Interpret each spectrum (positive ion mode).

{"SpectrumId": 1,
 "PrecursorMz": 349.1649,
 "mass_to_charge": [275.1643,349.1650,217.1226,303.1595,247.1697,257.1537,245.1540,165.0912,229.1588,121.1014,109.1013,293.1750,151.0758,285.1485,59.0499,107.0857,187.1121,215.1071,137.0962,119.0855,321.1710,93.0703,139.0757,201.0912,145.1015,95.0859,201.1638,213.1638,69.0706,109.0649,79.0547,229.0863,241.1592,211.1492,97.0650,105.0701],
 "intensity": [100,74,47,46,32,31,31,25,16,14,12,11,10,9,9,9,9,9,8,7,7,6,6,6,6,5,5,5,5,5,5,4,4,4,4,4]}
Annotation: Ion C19H25O6+, likely [M+H]+ of C19H24O6; structure open. (p = 0.85).
Assigned peaks: 59.0499 C3H7O+; 69.0706 C5H9+; 79.0547 C6H7+; 93.0703 C7H9+; 95.0859 C7H11+; 107.0857 C8H11+; 109.0649 C7H9O+; 109.1013 C8H13+; 119.0855 C9H11+; 121.1014 C9H13+; 137.0962 C9H13O+; 139.0757 C8H11O2+; 145.1015 C11H13+; 151.0758 C9H11O2+; 165.0912 C10H13O2+; 187.1121 C13H15O+; 201.0912 C13H13O2+; 201.1638 C15H21+; 213.1638 C16H21+; 215.1071 C14H15O2+; 217.1226 C14H17O2+; 229.0863 C14H13O3+; 229.1588 C16H21O+; 245.1540 C16H21O2+; 247.1697 C16H23O2+; 257.1537 C17H21O2+; 275.1643 C17H23O3+; 285.1485 C18H21O3+; 293.1750 C17H25O4+; 303.1595 C18H23O4+; 349.1650 precursor

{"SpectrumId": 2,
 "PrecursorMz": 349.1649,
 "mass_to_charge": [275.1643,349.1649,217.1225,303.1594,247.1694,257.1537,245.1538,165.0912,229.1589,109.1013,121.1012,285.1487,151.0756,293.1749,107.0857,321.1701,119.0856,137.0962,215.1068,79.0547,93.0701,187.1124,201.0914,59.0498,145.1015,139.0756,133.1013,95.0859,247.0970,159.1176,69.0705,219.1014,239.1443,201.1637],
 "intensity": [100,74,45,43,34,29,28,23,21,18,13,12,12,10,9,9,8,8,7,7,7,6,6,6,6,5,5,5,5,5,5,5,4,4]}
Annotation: Ion C19H25O6+, likely [M+H]+ of C19H24O6; structure open. (p = 0.85).
Assigned peaks: 59.0498 C3H7O+; 69.0705 C5H9+; 79.0547 C6H7+; 93.0701 C7H9+; 95.0859 C7H11+; 107.0857 C8H11+; 109.1013 C8H13+; 119.0856 C9H11+; 121.1012 C9H13+; 133.1013 C10H13+; 137.0962 C9H13O+; 139.0756 C8H11O2+; 145.1015 C11H13+; 151.0756 C9H11O2+; 159.1176 C12H15+; 165.0912 C10H13O2+; 187.1124 C13H15O+; 201.0914 C13H13O2+; 201.1637 C15H21+; 215.1068 C14H15O2+; 217.1225 C14H17O2+; 219.1014 C13H15O3+; 229.1589 C16H21O+; 245.1538 C16H21O2+; 247.0970 C14H15O4+; 247.1694 C16H23O2+; 257.1537 C17H21O2+; 275.1643 C17H23O3+; 285.1487 C18H21O3+; 293.1749 C17H25O4+; 303.1594 C18H23O4+; 321.1701 C18H25O5+; 349.1649 precursor

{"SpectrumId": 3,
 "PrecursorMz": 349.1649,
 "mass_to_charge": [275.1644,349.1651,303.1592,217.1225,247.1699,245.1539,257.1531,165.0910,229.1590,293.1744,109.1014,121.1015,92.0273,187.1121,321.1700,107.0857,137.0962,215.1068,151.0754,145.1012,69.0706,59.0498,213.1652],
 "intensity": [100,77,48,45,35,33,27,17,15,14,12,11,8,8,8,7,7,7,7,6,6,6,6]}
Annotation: Ion C19H25O6+, likely [M+H]+ of C19H24O6; structure open. (p = 0.85).
Assigned peaks: 59.0498 C3H7O+; 69.0706 C5H9+; 107.0857 C8H11+; 109.1014 C8H13+; 121.1015 C9H13+; 137.0962 C9H13O+; 145.1012 C11H13+; 151.0754 C9H11O2+; 165.0910 C10H13O2+; 187.1121 C13H15O+; 215.1068 C14H15O2+; 217.1225 C14H17O2+; 229.1590 C16H21O+; 245.1539 C16H21O2+; 247.1699 C16H23O2+; 257.1531 C17H21O2+; 275.1644 C17H23O3+; 293.1744 C17H25O4+; 303.1592 C18H23O4+; 321.1700 C18H25O5+; 349.1651 precursor

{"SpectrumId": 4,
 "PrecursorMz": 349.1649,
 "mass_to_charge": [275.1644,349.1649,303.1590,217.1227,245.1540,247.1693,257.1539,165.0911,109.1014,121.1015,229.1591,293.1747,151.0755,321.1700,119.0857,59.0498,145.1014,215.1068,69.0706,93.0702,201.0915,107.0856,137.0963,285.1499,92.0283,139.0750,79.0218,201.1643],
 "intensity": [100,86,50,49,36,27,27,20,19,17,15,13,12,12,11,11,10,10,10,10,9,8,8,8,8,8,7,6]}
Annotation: Ion C19H25O6+, likely [M+H]+ of C19H24O6; structure open. (p = 0.85).
Assigned peaks: 59.0498 C3H7O+; 69.0706 C5H9+; 93.0702 C7H9+; 107.0856 C8H11+; 109.1014 C8H13+; 119.0857 C9H11+; 121.1015 C9H13+; 137.0963 C9H13O+; 139.0750 C8H11O2+; 145.1014 C11H13+; 151.0755 C9H11O2+; 165.0911 C10H13O2+; 201.0915 C13H13O2+; 201.1643 C15H21+; 215.1068 C14H15O2+; 217.1227 C14H17O2+; 229.1591 C16H21O+; 245.1540 C16H21O2+; 247.1693 C16H23O2+; 257.1539 C17H21O2+; 275.1644 C17H23O3+; 293.1747 C17H25O4+; 303.1590 C18H23O4+; 321.1700 C18H25O5+; 349.1649 precursor

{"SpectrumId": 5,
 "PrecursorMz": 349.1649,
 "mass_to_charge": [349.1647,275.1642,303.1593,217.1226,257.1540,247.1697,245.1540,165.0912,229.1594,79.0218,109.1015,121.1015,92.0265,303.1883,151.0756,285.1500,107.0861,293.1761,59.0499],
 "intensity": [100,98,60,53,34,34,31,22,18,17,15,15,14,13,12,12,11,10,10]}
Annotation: Ion C19H25O6+, likely [M+H]+ of C19H24O6; structure open. (p = 0.84).
Assigned peaks: 59.0499 C3H7O+; 92.0265 C6H4O+•; 107.0861 C8H11+; 109.1015 C8H13+; 121.1015 C9H13+; 151.0756 C9H11O2+; 165.0912 C10H13O2+; 217.1226 C14H17O2+; 229.1594 C16H21O+; 245.1540 C16H21O2+; 247.1697 C16H23O2+; 257.1540 C17H21O2+; 275.1642 C17H23O3+; 303.1593 C18H23O4+; 349.1647 precursor

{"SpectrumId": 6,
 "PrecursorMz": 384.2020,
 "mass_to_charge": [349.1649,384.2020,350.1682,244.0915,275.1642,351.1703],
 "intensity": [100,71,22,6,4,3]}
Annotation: Ion C19H30NO7+, likely [M+NH4]+ of C19H26O7; structure open. A better scan would help confirm this. (p = 0.92).
Assigned peaks: 349.1649 C19H25O6+; 384.2020 precursor

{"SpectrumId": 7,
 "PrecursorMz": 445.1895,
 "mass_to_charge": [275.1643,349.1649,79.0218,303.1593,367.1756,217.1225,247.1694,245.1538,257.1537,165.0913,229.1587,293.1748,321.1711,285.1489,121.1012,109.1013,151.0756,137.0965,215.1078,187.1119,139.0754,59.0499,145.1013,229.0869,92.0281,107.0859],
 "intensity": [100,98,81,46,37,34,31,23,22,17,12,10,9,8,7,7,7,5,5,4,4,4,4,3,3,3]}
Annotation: Fragments with one fitting formula: 165.0913 C10H13O2+, 151.0756 C9H11O2+, 137.0965 C9H13O+, 121.1012 C9H13+, 109.1013 C8H13+.

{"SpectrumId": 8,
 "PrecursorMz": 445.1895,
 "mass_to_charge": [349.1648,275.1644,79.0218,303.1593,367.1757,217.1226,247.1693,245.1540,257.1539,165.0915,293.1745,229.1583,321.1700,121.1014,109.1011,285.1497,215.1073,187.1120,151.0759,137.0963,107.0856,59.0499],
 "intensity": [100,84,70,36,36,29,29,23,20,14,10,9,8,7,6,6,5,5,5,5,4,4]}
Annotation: Fragments with one fitting formula: 165.0915 C10H13O2+, 151.0759 C9H11O2+, 137.0963 C9H13O+, 121.1014 C9H13+, 109.1011 C8H13+.

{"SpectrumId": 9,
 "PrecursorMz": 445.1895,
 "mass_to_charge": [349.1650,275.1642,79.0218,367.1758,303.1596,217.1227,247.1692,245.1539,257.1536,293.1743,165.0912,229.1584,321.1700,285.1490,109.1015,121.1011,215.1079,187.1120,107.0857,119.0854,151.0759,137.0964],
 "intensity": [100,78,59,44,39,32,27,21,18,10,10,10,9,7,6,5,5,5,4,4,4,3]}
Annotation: Fragments with one fitting formula: 165.0912 C10H13O2+, 121.1011 C9H13+, 109.1015 C8H13+.

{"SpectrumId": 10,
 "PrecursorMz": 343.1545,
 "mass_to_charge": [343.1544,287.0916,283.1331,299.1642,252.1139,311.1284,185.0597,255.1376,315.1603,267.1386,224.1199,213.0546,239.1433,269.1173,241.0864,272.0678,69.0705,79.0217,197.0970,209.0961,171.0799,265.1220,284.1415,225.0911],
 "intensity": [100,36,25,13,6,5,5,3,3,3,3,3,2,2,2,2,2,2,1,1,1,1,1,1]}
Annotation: Best ion formula, uncertain: C20H23O5+. (p = 0.65).
Assigned peaks: 69.0705 C5H9+; 185.0597 C12H9O2+; 197.0970 C14H13O+; 213.0546 C13H9O3+; 239.1433 C17H19O+; 241.0864 C15H13O3+; 252.1139 C17H16O2+•; 255.1376 C17H19O2+; 267.1386 C18H19O2+; 269.1173 C17H17O3+; 283.1331 C18H19O3+; 287.0916 C16H15O5+; 299.1642 C19H23O3+; 311.1284 C19H19O4+; 343.1544 precursor

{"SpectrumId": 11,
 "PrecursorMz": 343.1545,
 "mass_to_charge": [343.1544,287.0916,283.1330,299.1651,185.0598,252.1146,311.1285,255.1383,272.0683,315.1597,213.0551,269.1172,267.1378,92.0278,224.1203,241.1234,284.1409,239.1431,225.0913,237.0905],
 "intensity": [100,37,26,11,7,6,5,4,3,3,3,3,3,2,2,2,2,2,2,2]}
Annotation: Best ion formula, uncertain: C20H23O5+. (p = 0.65).
Assigned peaks: 185.0598 C12H9O2+; 213.0551 C13H9O3+; 225.0913 C15H13O2+; 237.0905 C16H13O2+; 239.1431 C17H19O+; 252.1146 C17H16O2+•; 255.1383 C17H19O2+; 267.1378 C18H19O2+; 269.1172 C17H17O3+; 283.1330 C18H19O3+; 287.0916 C16H15O5+; 299.1651 C19H23O3+; 311.1285 C19H19O4+; 315.1597 C19H23O4+; 343.1544 precursor

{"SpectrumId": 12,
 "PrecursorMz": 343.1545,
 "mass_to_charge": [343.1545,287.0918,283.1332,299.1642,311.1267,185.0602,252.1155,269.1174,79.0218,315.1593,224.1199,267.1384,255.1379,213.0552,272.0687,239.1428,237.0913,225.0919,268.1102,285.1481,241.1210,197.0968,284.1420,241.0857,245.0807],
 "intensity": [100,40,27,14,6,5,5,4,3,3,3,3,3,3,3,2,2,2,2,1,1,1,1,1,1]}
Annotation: Best ion formula, uncertain: C20H23O5+. (p = 0.65).
Assigned peaks: 185.0602 C12H9O2+; 213.0552 C13H9O3+; 237.0913 C16H13O2+; 239.1428 C17H19O+; 252.1155 C17H16O2+•; 255.1379 C17H19O2+; 267.1384 C18H19O2+; 269.1174 C17H17O3+; 283.1332 C18H19O3+; 287.0918 C16H15O5+; 299.1642 C19H23O3+; 315.1593 C19H23O4+; 343.1545 precursor

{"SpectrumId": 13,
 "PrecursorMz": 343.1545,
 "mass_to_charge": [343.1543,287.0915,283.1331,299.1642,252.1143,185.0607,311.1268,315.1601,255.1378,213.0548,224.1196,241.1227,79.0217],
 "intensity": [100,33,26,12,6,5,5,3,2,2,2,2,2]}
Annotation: Best ion formula, uncertain: C20H23O5+. (p = 0.65).
Assigned peaks: 185.0607 C12H9O2+; 213.0548 C13H9O3+; 241.1227 C16H17O2+; 252.1143 C17H16O2+•; 255.1378 C17H19O2+; 283.1331 C18H19O3+; 287.0915 C16H15O5+; 299.1642 C19H23O3+; 311.1268 C19H19O4+; 315.1601 C19H23O4+; 343.1543 precursor

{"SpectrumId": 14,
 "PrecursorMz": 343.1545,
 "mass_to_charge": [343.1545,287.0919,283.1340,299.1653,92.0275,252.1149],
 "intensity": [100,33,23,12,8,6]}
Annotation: Best ion formula, uncertain: C20H23O5+.

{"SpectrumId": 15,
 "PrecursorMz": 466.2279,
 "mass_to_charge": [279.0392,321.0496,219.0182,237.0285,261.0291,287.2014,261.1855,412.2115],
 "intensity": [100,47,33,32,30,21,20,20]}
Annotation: Best ion formula, uncertain: C20H36NO11+. May be an in-source fragment. Much of the strong signal is not assigned to this ion.

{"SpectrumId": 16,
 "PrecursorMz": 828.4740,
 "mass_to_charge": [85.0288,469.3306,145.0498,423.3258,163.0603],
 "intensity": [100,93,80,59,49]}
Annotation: Ion C42H70NO15+, likely [M+NH4]+ of C42H66O15; structure open. Class: Prenol lipids. (p = 0.89).
Assigned peaks: 85.0288 C4H5O2+; 145.0498 C6H9O4+; 163.0603 C6H11O5+; 423.3258 C29H43O2+; 469.3306 C30H45O4+
